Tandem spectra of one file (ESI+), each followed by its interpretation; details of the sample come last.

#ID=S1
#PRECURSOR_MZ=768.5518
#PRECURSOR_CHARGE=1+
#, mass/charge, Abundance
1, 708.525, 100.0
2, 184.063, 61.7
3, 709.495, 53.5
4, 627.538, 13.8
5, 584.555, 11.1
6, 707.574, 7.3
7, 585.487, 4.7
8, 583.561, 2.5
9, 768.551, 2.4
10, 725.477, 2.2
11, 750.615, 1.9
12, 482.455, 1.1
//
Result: Best ion formula, uncertain: C43H79NO8P+. Some main peaks are unassigned, so the spectrum may be mixed. Retention time: 1059 s.

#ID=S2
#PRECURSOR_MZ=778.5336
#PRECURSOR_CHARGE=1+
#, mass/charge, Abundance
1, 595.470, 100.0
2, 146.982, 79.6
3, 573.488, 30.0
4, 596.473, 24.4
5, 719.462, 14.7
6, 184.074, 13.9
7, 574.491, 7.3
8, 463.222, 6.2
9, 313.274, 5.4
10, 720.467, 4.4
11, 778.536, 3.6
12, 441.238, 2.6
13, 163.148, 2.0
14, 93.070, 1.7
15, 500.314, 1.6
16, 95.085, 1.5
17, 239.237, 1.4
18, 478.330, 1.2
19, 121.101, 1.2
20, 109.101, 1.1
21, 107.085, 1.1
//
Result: Best ion formula, uncertain: C42H78NNaO8P+. Retention time: 1065 s.
Peak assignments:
  778.536 C42H78NNaO8P+ (precursor)
  719.462 C39H69NaO8P+ (loss of C3H9N)
  573.488 C37H65O4+
  463.222 C23H37NaO6P+
  313.274 C19H37O3+
  146.982 C2H5NaO4P+

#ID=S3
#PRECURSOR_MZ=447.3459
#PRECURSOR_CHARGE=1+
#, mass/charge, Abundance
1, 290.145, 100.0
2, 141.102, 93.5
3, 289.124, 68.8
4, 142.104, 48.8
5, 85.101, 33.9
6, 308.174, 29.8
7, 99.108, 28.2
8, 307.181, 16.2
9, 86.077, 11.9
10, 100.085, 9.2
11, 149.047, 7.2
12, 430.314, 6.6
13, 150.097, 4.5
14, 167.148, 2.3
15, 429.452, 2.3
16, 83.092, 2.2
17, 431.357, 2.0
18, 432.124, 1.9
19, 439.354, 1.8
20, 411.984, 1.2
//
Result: Best ion formula, uncertain: C28H47O4+. This scan alone may not settle the call. Some main peaks are unassigned, so the spectrum may be mixed. Retention time: 1077 s.

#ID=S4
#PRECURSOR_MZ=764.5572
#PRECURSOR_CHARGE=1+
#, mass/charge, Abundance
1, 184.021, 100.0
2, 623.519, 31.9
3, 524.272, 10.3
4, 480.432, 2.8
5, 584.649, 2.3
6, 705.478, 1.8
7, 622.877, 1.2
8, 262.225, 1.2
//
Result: Best ion formula, uncertain: C44H79NO7P+. This scan alone may not settle the call. Some main peaks are unassigned, so the spectrum may be mixed. Retention time: 1095 s.

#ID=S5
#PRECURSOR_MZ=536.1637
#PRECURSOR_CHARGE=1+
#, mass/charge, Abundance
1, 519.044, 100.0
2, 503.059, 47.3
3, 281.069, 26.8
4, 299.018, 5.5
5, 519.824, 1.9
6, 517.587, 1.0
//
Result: Likely siloxane background ion. This scan alone may not settle the call. Retention time: 1108 s.

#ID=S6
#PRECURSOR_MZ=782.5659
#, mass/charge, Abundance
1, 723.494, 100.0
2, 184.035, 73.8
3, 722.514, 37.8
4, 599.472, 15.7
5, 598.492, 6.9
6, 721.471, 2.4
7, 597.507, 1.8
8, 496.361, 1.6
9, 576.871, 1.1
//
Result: Tentatively the lipid PC 34:1 (C42H82NO8P, [M+Na]+). Retention time: 1133 s.
Peak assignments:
  723.494 C39H73NaO8P+ (loss of C3H9N)
  598.492 C33H70NNaO4P+

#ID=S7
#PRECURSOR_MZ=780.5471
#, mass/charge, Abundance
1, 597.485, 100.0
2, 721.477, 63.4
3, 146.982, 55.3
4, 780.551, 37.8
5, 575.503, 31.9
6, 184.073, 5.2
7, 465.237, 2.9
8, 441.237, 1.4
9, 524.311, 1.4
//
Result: Ion C42H80NNaO8P+, likely [M+Na]+ of C42H80NO8P; structure open. Retention time: 1134 s.
Peak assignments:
  780.551 C42H80NNaO8P+ (precursor)
  721.477 C39H71NaO8P+ (loss of C3H9N)
  575.503 C37H67O4+
  146.982 C2H5NaO4P+

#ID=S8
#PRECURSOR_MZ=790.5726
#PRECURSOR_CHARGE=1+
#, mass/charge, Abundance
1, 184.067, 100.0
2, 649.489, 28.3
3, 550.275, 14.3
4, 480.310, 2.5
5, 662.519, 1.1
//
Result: Best ion formula, uncertain: C46H81NO7P+. Some main peaks are unassigned, so the spectrum may be mixed. Retention time: 1139 s.

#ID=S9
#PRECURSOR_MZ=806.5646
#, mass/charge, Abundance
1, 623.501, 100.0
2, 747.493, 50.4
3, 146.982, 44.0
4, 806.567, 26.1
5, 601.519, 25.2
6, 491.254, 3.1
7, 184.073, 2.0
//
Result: Likely the lipid PC 36:3 (C44H82NO8P, [M+Na]+). Retention time: 1157 s.
Peak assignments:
  806.567 C44H82NNaO8P+ (precursor)
  747.493 C41H73NaO8P+ (loss of C3H9N)
  601.519 C39H69O4+
  146.982 C2H5NaO4P+

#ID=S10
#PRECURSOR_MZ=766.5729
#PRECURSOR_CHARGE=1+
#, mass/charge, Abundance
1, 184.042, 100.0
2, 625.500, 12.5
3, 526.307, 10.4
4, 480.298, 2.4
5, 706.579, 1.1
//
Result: Best ion formula, uncertain: C44H81NO7P+. Retention time: 1176 s.

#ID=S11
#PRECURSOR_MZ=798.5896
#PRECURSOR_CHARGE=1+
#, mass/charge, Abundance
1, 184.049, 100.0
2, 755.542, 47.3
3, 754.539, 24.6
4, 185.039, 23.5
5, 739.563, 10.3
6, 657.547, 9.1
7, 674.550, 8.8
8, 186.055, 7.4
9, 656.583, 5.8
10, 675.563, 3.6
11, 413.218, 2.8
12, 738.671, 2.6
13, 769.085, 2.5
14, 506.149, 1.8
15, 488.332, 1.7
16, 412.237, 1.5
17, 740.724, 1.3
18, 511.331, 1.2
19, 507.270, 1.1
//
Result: Tentatively the lipid PE 40:4 (C45H82NO8P, [M+H]+). The selected precursor is its M+2 isotope peak. Retention time: 1177 s.

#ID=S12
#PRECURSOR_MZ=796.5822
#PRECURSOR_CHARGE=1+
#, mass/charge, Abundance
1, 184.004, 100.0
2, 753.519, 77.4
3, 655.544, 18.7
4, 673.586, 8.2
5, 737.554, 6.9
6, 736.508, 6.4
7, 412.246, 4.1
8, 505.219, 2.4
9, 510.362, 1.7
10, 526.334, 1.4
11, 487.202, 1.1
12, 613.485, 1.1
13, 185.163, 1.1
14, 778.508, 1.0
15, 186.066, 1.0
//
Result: Ion C45H83NO8P+, likely [M+H]+ of C45H82NO8P; structure open. Likely class: Glycerophospholipids. This scan alone may not settle the call. Retention time: 1179 s.
Peak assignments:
  655.544 C39H76O5P+
  412.246 C18H39NO7P+

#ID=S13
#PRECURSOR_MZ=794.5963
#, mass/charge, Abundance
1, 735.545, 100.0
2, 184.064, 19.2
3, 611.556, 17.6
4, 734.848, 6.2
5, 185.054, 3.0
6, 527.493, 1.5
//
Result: Best ion formula, uncertain: C46H83NO7P+. The selected precursor is its M+2 isotope peak. Retention time: 1183 s.

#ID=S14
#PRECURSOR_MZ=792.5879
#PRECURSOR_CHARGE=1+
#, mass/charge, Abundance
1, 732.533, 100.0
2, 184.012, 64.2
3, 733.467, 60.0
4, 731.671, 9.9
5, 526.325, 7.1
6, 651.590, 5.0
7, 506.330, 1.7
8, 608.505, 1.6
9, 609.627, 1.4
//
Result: Best ion formula, uncertain: C46H83NO7P+. Likely class: Glycerophospholipids. Retention time: 1185 s.
Peak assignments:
  732.533 C43H75NO6P+ (loss of C3H8O)

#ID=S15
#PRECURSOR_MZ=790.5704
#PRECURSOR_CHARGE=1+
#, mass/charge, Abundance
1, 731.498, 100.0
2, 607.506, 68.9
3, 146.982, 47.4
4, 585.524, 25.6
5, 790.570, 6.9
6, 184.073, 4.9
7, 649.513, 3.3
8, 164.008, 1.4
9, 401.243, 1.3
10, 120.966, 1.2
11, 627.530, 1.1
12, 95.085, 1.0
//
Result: Ion C44H82NNaO7P+, likely [M+Na]+ of C44H82NO7P; structure open. Retention time: 1193 s.
Peak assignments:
  790.570 C44H82NNaO7P+ (precursor)
  731.498 C41H73NaO7P+ (loss of C3H9N)
  146.982 C2H5NaO4P+

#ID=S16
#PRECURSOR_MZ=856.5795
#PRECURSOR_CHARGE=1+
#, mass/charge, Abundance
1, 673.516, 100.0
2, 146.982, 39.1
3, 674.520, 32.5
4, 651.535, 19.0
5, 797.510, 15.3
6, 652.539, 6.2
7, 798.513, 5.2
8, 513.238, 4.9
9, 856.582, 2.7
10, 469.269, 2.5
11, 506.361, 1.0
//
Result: Tentatively the lipid PC 40:6 (C48H84NO8P, [M+Na]+). Retention time: 1203 s.
Peak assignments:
  856.582 C48H84NNaO8P+ (precursor)
  797.510 C45H75NaO8P+ (loss of C3H9N)
  651.535 C43H71O4+
  513.238 C27H39NaO6P+
  146.982 C2H5NaO4P+

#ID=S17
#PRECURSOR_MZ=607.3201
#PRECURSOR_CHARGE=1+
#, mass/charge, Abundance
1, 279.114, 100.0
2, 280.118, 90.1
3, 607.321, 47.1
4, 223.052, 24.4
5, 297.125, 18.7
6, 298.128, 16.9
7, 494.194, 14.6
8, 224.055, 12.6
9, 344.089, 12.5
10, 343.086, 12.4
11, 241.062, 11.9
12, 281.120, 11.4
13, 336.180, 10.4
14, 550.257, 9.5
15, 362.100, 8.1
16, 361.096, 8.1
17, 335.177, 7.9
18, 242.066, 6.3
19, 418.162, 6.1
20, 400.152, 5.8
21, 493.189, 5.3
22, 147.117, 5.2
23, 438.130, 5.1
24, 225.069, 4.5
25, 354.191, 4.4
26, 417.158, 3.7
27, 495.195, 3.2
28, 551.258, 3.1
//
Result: Best ion formula, uncertain: C33H51O6P2+. The selected precursor is its M+2 isotope peak. Retention time: 1209 s.

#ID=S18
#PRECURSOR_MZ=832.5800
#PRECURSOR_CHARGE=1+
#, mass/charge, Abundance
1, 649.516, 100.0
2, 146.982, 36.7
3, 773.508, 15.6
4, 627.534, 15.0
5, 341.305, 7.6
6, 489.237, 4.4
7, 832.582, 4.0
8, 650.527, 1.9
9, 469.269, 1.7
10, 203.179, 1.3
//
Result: Tentatively the lipid PC 38:4 (C46H84NO8P, [M+Na]+). Retention time: 1237 s.
Peak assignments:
  832.582 C46H84NNaO8P+ (precursor)
  773.508 C43H75NaO8P+ (loss of C3H9N)
  489.237 C25H39NaO6P+
  341.305 C21H41O3+
  146.982 C2H5NaO4P+

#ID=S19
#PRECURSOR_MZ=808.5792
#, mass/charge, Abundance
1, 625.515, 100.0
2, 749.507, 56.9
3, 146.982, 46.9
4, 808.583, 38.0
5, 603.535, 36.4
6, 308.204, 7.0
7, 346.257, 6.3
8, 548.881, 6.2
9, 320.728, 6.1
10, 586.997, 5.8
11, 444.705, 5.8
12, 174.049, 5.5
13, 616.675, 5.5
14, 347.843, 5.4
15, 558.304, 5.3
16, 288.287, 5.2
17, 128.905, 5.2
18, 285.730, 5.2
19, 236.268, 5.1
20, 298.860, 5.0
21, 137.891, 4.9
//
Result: Best ion formula, uncertain: C44H84NNaO8P+. This scan alone may not settle the call. Retention time: 1242 s.
Peak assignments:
  808.583 C44H84NNaO8P+ (precursor)
  749.507 C41H75NaO8P+ (loss of C3H9N)
  603.535 C39H71O4+
  146.982 C2H5NaO4P+

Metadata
Source: Homo sapiens
This injection: extract: modified Folch chloroform/methanol; material: plasma; method: LC-MS positive mode, Orbitrap Velos, CSH column
Title: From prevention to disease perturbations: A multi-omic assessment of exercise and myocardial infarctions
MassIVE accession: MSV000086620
